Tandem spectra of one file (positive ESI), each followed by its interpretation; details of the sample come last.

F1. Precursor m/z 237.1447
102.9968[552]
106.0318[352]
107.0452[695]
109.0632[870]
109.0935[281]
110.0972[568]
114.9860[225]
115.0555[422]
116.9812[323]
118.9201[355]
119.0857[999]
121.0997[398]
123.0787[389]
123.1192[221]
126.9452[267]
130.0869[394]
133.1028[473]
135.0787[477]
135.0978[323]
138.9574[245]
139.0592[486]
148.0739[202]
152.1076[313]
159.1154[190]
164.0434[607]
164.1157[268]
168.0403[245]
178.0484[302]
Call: Fragments with one fitting formula: 130.0869 C6H12NO2+, 110.0972 C7H12N+. No formula scored well. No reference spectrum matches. Elutes at 30.5 min.

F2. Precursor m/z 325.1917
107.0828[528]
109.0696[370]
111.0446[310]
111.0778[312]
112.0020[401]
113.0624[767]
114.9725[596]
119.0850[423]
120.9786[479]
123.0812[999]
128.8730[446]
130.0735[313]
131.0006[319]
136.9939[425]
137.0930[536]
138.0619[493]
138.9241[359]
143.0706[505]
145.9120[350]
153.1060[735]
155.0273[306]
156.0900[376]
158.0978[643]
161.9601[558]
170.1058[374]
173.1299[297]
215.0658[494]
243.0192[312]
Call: Ion formula probably C20H25N2O2+. Much of the strong signal is not assigned to this ion. Elutes at 30.5 min.

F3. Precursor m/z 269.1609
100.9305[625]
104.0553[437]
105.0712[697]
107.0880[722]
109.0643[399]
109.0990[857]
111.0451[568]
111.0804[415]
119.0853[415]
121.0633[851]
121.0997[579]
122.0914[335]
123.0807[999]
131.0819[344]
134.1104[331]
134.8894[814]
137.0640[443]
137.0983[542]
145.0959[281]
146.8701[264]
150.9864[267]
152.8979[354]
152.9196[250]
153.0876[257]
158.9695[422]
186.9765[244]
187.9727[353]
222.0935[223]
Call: Fragments with one fitting formula: 119.0853 C9H11+. No formula scored well. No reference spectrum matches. Elutes at 30.5 min.

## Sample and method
Listed for the study as a whole: rat, mouse
MS platform: 6530 QTOF/MS
Preparation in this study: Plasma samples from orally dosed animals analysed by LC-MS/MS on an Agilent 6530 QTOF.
Sample metadata: time: 4 h; material: plasma
Title: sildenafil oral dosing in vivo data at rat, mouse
Keywords: sildenafil, in vivo, oral dosing, rat, mouse
Accession: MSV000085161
